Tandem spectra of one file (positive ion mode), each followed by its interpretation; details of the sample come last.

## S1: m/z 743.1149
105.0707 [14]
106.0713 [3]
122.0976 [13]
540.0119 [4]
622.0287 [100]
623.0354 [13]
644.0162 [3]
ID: Low-mass fragments fit 122.0976 C8H12N+, 105.0707 C8H9+. tR 49 s.

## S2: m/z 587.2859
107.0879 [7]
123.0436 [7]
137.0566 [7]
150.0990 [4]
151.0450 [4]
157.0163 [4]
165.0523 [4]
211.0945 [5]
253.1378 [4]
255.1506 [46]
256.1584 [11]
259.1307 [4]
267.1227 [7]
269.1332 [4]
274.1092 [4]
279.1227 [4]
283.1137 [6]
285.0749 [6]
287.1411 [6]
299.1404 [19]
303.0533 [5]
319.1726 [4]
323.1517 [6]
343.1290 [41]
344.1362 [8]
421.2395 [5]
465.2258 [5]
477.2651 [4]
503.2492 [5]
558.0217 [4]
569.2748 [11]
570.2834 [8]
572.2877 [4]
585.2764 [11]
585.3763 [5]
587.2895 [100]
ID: C33H39N4O6+; most likely C33H38N4O6 as [M+H]+. No structure assigned. This scan alone may not settle the call. tR 310 s.
Peak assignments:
- 587.2895 = C33H39N4O6+ (precursor)
- 569.2748 = C33H37N4O5+
- 465.2258 = C28H33O6+
- 343.1290 = C18H19N2O5+
- 319.1726 = C22H23O2+
- 299.1404 = C17H19N2O3+
- 287.1411 = C16H19N2O3+
- 285.0749 = C16H13O5+
- 283.1137 = C21H15O+
- 279.1227 = C15H19O5+
- 274.1092 = C15H16NO4+
- 269.1332 = C21H17+
- 259.1307 = C11H19N2O5+
- 255.1506 = C16H19N2O+
- 211.0945 = C6H15N2O6+
- 165.0523 = C4H9N2O5+
Chance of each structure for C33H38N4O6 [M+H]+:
- CC=C1C(=Cc2[nH]c(C=c3[nH]c(=CC4=NC(=O)C(CC)=C4C)c(C)c3CCC(=O)O)c(CCC(=O)O)c2C)N=C(O)C1C, p=14%
- something else, p=86%

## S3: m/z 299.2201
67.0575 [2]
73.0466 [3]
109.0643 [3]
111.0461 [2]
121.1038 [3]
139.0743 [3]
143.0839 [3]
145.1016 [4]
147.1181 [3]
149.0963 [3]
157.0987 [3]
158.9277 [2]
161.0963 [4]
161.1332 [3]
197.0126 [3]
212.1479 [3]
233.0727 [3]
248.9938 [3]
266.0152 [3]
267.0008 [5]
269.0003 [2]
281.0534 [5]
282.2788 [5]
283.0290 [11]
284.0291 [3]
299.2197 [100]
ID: Unassigned. tR 364 s.

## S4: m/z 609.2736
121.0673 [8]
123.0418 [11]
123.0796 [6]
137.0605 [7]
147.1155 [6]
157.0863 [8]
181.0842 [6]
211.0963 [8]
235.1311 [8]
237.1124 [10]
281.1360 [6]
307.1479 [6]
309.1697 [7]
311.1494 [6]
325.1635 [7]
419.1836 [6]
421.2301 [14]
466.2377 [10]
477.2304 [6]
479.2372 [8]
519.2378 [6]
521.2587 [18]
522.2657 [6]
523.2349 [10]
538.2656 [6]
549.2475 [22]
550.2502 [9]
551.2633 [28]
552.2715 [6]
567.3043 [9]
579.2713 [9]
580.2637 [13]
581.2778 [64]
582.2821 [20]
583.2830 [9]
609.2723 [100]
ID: Tentative composition C33H38N4NaO6+. tR 403 s.
Peak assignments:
- 609.2723 = C33H38N4NaO6+ (precursor)
- 581.2778 = C32H38N4NaO5+
- 551.2633 = C31H36N4NaO4+
- 549.2475 = C31H34N4NaO4+
- 157.0863 = C8H13O3+
- 123.0796 = C6H12NaO+
Chance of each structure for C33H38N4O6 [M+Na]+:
- CC=C1C(=Cc2[nH]c(C=c3[nH]c(=CC4=NC(=O)C(CC)=C4C)c(C)c3CCC(=O)O)c(CCC(=O)O)c2C)N=C(O)C1C, p=39%
- something else, p=61%

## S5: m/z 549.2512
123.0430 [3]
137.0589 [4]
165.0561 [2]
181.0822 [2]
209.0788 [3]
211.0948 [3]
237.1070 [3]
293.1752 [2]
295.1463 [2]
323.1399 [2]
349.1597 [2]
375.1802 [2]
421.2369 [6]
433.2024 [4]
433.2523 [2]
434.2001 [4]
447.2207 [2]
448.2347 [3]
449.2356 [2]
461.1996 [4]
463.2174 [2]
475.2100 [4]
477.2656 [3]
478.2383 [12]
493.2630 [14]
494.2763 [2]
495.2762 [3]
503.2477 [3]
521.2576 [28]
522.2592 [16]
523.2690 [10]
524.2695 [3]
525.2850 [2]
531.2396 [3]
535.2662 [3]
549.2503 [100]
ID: Neutral losses: H2O to 531.2396, CO to 521.2576, CH2O2 to 503.2477. tR 465 s.

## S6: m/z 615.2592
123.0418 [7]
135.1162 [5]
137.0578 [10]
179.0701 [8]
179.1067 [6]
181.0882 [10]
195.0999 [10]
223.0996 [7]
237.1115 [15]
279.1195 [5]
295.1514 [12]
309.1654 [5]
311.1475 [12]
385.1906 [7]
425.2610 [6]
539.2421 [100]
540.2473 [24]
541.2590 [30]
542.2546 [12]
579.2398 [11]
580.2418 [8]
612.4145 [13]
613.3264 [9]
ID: Neutral losses: 2 H2O to 579.2398, C2H2O3 to 541.2590. Ranked ion formulas (unconfirmed): C34H40NaO9+ 0.09. tR 493 s.

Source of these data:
Organism: Ceratotherium simum simum
Instrument: maXis
Preparation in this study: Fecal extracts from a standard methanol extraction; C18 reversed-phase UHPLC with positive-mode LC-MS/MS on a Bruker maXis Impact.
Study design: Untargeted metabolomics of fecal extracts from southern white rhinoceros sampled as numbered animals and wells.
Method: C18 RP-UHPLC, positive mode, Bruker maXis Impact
Material: feces
Extract: methanol
Title: SD Zoo - TheWilds - Maxis
Accession: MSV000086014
